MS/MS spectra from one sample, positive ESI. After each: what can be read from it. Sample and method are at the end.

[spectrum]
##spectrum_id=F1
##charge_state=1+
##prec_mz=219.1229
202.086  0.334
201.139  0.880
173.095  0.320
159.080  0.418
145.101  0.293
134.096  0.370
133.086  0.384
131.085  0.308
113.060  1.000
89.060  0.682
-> By mass alone: 134.096 C9H12N+, 133.086 C6H13O3+, 113.060 C6H9O2+, 89.060 C4H9O2+. Elutes at 248 s.

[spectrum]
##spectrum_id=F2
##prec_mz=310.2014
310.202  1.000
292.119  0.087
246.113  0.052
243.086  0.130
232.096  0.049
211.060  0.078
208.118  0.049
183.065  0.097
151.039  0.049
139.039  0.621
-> Best ion formula, uncertain: C17H28NO4+. Estimated probability 0.79. Elutes at 253 s.
Peak formulas, by exact mass: 310.202 C17H28NO4+ (precursor); 183.065 C9H11O4+; 151.039 C8H7O3+; 139.039 C7H7O3+

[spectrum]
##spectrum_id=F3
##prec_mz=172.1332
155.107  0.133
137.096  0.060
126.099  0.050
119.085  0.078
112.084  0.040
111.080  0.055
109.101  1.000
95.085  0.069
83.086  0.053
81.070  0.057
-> Ion C9H18NO2+, likely [M+NH4]+ of C9H14O2; structure open. Estimated probability 0.83. Elutes at 257 s.
Peak formulas, by exact mass: 155.107 C9H15O2+; 137.096 C9H13O+; 119.085 C9H11+; 111.080 C7H11O+; 109.101 C8H13+; 95.085 C7H11+; 83.086 C6H11+; 81.070 C6H9+

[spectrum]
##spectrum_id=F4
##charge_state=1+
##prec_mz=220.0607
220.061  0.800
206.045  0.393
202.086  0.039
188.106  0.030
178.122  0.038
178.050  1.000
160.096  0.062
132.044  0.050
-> Best ion formula, uncertain: C11H10NO4+. The call may need more than this one scan. Estimated probability 0.84. Elutes at 262 s.
Peak formulas, by exact mass: 220.061 C11H10NO4+ (precursor); 206.045 C10H8NO4+; 178.050 C9H8NO3+; 132.044 C8H6NO+

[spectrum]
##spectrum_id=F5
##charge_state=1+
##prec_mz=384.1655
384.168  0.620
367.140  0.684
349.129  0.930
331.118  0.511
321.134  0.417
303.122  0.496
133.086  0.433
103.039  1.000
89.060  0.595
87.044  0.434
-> Mass differences fit H2O + NH3 to 349.129. By mass alone: 133.086 C6H13O3+, 103.039 C4H7O3+, 89.060 C4H9O2+, 87.044 C4H7O2+. Elutes at 264 s.

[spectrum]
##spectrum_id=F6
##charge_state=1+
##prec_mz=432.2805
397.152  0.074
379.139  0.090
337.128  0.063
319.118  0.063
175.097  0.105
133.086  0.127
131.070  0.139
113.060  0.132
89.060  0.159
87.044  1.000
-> Likely Nonaethylene glycol, OCCOCCOCCOCCOCCOCCOCCOCCOCCO or a close isomer (C18H38O10, [M+NH4]+). Estimated probability 0.86. Elutes at 274 s.
Peak formulas, by exact mass: 175.097 C8H15O4+; 133.086 C6H13O3+; 131.070 C6H11O3+; 113.060 C6H9O2+; 89.060 C4H9O2+; 87.044 C4H7O2+
Possible structures for C18H38O10 [M+NH4]+ (probability): Nonaethylene glycol, OCCOCCOCCOCCOCCOCCOCCOCCOCCO: 0.37; other: 0.63

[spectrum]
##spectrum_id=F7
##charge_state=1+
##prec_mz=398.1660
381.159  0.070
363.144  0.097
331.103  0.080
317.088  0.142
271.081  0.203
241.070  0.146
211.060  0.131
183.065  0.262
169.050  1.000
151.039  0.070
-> Ion C15H28NO11+, likely [M+NH4]+ of C15H24O11; structure open. Estimated probability 0.87. Elutes at 276 s.
Peak formulas, by exact mass: 331.103 C14H19O9+; 271.081 C12H15O7+; 211.060 C10H11O5+; 183.065 C9H11O4+; 169.050 C8H9O4+; 151.039 C8H7O3+

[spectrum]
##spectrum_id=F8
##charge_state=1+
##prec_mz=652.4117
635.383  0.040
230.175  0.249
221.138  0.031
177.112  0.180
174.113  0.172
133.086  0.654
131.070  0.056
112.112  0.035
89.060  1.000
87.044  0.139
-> Best ion formula, uncertain: C28H62NO15+. Class: Organooxygen compounds. Estimated probability 0.90. Elutes at 286 s.
Peak formulas, by exact mass: 230.175 C12H24NO3+; 177.112 C8H17O4+; 174.113 C8H16NO3+; 133.086 C6H13O3+; 131.070 C6H11O3+; 89.060 C4H9O2+; 87.044 C4H7O2+

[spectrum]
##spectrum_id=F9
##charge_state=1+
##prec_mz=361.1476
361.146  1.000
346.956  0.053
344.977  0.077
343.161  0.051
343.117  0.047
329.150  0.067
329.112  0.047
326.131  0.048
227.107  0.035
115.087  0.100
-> Best ion formula, uncertain: C14H26NaO9+. Another ion of the same compound would help confirm this. Elutes at 289 s.

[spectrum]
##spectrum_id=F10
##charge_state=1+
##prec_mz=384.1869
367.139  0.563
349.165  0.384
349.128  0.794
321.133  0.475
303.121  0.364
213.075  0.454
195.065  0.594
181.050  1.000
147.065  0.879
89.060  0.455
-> Best ion formula, uncertain: C15H30NO10+. Some main peaks are unassigned, so the spectrum may be mixed. Elutes at 297 s.

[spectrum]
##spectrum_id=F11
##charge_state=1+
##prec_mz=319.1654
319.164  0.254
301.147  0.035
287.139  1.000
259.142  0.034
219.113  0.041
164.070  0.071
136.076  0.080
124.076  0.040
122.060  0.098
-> Ion C17H23N2O4+, likely [M+H]+ of C17H22N2O4; structure open. Estimated probability 0.85. Elutes at 308 s.
Peak formulas, by exact mass: 319.164 C17H23N2O4+ (precursor); 287.139 C16H19N2O3+; 219.113 C12H15N2O2+; 164.070 C9H10NO2+; 136.076 C8H10NO+; 122.060 C7H8NO+

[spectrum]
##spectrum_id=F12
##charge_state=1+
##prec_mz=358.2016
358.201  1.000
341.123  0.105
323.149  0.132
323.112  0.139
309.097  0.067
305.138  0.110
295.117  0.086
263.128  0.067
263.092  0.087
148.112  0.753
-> By mass alone: 148.112 C10H14N+. Tentative formulas, best first: C21H28NO4+, score 0.15. Elutes at 312 s.

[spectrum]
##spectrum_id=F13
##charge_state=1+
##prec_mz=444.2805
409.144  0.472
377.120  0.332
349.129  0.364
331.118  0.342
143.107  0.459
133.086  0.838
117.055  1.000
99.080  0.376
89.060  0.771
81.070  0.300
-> Best ion formula, uncertain: C19H42NO10+. The call may need more than this one scan. Some main peaks are unassigned, so the spectrum may be mixed. Elutes at 342 s.

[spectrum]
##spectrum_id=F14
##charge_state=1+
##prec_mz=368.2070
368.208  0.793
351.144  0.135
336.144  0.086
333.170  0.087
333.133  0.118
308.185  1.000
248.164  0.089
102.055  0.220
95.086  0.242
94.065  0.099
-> Ion C19H30NO6+, likely [M+H]+ of C19H29NO6; structure open. Estimated probability 0.79. Elutes at 351 s.
Peak formulas, by exact mass: 368.208 C19H30NO6+ (precursor); 333.170 C19H25O5+; 308.185 C17H26NO4+; 248.164 C15H22NO2+; 102.055 C4H8NO2+; 95.086 C7H11+; 94.065 C6H8N+

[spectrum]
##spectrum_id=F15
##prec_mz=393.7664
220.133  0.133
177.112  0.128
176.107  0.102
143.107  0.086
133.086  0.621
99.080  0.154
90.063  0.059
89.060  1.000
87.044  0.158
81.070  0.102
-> By mass alone: 143.107 C8H15O2+, 133.086 C6H13O3+, 99.080 C6H11O+, 89.060 C4H9O2+, 87.044 C4H7O2+, 81.070 C6H9+. Elutes at 351 s.

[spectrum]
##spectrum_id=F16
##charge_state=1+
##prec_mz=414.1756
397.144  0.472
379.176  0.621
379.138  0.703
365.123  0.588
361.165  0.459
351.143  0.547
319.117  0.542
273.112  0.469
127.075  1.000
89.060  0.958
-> Best ion formula, uncertain: C19H28NO9+. Estimated probability 0.59. Elutes at 354 s.
Peak formulas, by exact mass: 379.138 C19H23O8+; 365.123 C18H21O8+; 351.143 C18H23O7+; 319.117 C17H19O6+; 273.112 C16H17O4+; 127.075 C7H11O2+; 89.060 C4H9O2+

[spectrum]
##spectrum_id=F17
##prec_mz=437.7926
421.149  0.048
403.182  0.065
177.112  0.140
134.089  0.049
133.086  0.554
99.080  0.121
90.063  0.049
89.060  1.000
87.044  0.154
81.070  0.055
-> By mass alone: 133.086 C6H13O3+, 99.080 C6H11O+, 89.060 C4H9O2+, 87.044 C4H7O2+, 81.070 C6H9+. Elutes at 360 s.

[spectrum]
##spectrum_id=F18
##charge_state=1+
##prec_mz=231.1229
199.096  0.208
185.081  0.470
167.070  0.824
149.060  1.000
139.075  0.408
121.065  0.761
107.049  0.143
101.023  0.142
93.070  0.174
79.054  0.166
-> Ion C11H19O5+, likely [M+H]+ of C11H18O5; structure open. This scan alone may not settle the call. Estimated probability 0.89. Elutes at 371 s.
Peak formulas, by exact mass: 199.096 C10H15O4+; 185.081 C9H13O4+; 167.070 C9H11O3+; 149.060 C9H9O2+; 139.075 C8H11O2+; 121.065 C8H9O+; 107.049 C7H7O+; 101.023 C4H5O3+; 93.070 C7H9+; 79.054 C6H7+

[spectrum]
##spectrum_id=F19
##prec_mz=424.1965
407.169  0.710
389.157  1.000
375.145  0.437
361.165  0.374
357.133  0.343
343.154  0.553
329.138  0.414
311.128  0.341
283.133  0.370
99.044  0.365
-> Ion C21H30NO8+, likely [M+NH4]+ of C21H26O8; structure open. Estimated probability 0.92. Elutes at 389 s.
Peak formulas, by exact mass: 407.169 C21H27O8+; 375.145 C20H23O7+; 361.165 C20H25O6+; 357.133 C20H21O6+; 343.154 C20H23O5+; 329.138 C19H21O5+; 311.128 C19H19O4+; 283.133 C18H19O3+; 99.044 C5H7O2+

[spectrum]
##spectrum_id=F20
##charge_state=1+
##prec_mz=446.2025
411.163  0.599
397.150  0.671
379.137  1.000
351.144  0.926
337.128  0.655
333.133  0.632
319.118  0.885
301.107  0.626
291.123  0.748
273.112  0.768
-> Ion C20H32NO10+, likely [M+NH4]+ of C20H28O10; structure open. Estimated probability 0.97. Elutes at 394 s.
Peak formulas, by exact mass: 397.150 C19H25O9+; 351.144 C18H23O7+; 337.128 C17H21O7+; 333.133 C18H21O6+; 319.118 C17H19O6+; 301.107 C17H17O5+

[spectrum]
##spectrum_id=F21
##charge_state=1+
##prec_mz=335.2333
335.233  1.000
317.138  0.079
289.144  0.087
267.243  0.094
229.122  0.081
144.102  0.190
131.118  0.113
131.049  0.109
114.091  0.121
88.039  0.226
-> By mass alone: 144.102 C7H14NO2+, 131.118 C6H15N2O+, 114.091 C6H12NO+, 88.039 C3H6NO2+. Tentative formulas, best first: C19H31N2O3+, score 0.41. Elutes at 400 s.

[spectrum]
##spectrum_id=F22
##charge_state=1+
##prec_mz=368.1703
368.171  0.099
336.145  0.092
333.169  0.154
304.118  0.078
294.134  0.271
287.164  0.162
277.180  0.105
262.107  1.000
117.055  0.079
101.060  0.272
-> Best ion formula, uncertain: C18H26NO7+. Estimated probability 0.72. Elutes at 424 s.
Peak formulas, by exact mass: 368.171 C18H26NO7+ (precursor); 336.145 C17H22NO6+; 304.118 C16H18NO5+; 294.134 C15H20NO5+; 277.180 C17H25O3+; 262.107 C14H16NO4+; 117.055 C5H9O3+; 101.060 C5H9O2+

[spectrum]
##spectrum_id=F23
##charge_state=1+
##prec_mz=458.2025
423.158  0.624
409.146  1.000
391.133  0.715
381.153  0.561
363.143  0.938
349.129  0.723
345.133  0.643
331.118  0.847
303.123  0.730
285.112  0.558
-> The ion is C21H32NO10+. Estimated probability 1.00. Elutes at 428 s.
Peak formulas, by exact mass: 381.153 C19H25O8+; 363.143 C19H23O7+; 349.129 C18H21O7+; 345.133 C19H21O6+; 331.118 C18H19O6+

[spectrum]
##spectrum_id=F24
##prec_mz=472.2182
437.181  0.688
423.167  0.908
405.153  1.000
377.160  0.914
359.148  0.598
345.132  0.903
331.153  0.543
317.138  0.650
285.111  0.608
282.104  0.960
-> The ion is C22H34NO10+. This scan alone may not settle the call. Elutes at 435 s.

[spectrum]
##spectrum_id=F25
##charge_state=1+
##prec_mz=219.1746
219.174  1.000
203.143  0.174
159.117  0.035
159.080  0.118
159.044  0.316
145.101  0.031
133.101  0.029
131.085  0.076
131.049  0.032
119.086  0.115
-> The ion is C15H23O+. Elutes at 437 s.

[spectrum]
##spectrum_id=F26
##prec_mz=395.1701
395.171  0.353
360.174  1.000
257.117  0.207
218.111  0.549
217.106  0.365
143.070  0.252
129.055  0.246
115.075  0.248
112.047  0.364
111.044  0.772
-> Ion C20H27O8+, likely [M+H]+ of C20H26O8; structure open. Estimated probability 0.72. Elutes at 441 s.
Peak formulas, by exact mass: 395.171 C20H27O8+ (precursor); 257.117 C16H17O3+; 217.106 C10H17O5+; 143.070 C7H11O3+; 129.055 C6H9O3+; 115.075 C6H11O2+; 111.044 C6H7O2+

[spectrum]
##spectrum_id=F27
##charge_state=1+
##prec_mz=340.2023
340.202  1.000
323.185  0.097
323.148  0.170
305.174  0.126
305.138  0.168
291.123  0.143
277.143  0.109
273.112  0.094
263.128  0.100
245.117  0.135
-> Not annotated. Elutes at 450 s.

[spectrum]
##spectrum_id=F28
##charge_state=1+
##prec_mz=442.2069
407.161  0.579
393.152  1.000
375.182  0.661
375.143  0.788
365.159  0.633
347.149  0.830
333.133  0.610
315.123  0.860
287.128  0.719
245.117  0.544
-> Ion C21H32NO9+, likely [M+NH4]+ of C21H28O9; structure open. Estimated probability 0.98. Elutes at 459 s.
Peak formulas, by exact mass: 375.143 C20H23O7+; 365.159 C19H25O7+; 347.149 C19H23O6+; 333.133 C18H21O6+; 315.123 C18H19O5+; 245.117 C15H17O3+

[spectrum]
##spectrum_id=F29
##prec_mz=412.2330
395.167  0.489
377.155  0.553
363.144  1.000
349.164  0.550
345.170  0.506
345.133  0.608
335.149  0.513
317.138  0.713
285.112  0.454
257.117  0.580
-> Ion C21H34NO7+, likely [M+NH4]+ of C21H30O7; structure open. Elutes at 473 s.

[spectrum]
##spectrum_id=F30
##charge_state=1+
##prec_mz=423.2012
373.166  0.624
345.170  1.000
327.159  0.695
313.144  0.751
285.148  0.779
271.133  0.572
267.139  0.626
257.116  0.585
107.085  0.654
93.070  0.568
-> Ion C22H31O8+, likely [M+H]+ of C22H30O8; structure open. This scan alone may not settle the call. Estimated probability 0.80. Elutes at 473 s.
Peak formulas, by exact mass: 345.170 C20H25O5+; 327.159 C20H23O4+; 313.144 C19H21O4+; 285.148 C18H21O3+; 271.133 C17H19O3+; 107.085 C8H11+; 93.070 C7H9+

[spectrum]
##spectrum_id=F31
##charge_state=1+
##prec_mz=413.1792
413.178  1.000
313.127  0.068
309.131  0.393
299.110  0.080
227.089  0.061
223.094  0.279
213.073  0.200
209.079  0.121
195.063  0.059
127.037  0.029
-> Ion C18H30NaO9+, likely [M+Na]+ of C18H30O9; structure open. Estimated probability 0.86. Elutes at 495 s.
Peak formulas, by exact mass: 413.178 C18H30NaO9+ (precursor); 313.127 C13H22NaO7+; 309.131 C14H22NaO6+; 299.110 C12H20NaO7+; 227.089 C9H16NaO5+; 223.094 C10H16NaO4+; 213.073 C8H14NaO5+; 209.079 C9H14NaO4+; 195.063 C8H12NaO4+; 127.037 C4H8NaO3+

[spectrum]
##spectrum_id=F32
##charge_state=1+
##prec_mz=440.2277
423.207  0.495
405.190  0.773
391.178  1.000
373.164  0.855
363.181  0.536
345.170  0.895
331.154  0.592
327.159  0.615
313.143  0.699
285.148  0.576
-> Ion C22H34NO8+, likely [M+NH4]+ of C22H30O8; structure open. Estimated probability 0.97. Elutes at 503 s.
Peak formulas, by exact mass: 405.190 C22H29O7+; 373.164 C21H25O6+; 363.181 C20H27O6+; 345.170 C20H25O5+; 331.154 C19H23O5+; 327.159 C20H23O4+; 313.143 C19H21O4+

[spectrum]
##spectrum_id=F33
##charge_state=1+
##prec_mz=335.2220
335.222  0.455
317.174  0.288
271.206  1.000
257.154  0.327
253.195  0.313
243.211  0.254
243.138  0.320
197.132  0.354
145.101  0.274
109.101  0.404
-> Ion C20H31O4+, likely [M+H]+ of C20H30O4; structure open. Estimated probability 0.76. Elutes at 508 s.
Peak formulas, by exact mass: 335.222 C20H31O4+ (precursor); 271.206 C19H27O+; 257.154 C17H21O2+; 253.195 C19H25+; 243.211 C18H27+; 145.101 C11H13+; 109.101 C8H13+
Possible structures for C20H30O4 [M+H]+ (probability): C=CC1(C)CC(O)C2(CCC3C(C)(C(=O)O)CCCC3(C)C2=O)C1: 0.07; CC(C)C1(O)C=C2C(=O)CC3C(C)(C(=O)O)CCCC3(C)C2CC1: 0.03; other: 0.90

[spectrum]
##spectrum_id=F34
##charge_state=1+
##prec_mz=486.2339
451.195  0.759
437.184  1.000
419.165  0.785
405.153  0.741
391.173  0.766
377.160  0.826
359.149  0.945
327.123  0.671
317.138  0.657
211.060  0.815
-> Ion C23H36NO10+, likely [M+NH4]+ of C23H32O10; structure open. Estimated probability 0.89. Elutes at 510 s.
Peak formulas, by exact mass: 451.195 C23H31O9+; 377.160 C20H25O7+; 359.149 C20H23O6+; 211.060 C10H11O5+

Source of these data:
Source given for the study: environmental samples
Instrument: Q Exactive
Preparation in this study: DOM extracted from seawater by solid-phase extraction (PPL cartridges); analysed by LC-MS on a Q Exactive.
Run details: material: coral reef seawater dissolved organic matter; method: Q Exactive LC-MS; extract: solid-phase extraction (PPL); setting: coral reef
Project: DOM - Curacao Coral Reef
Tags: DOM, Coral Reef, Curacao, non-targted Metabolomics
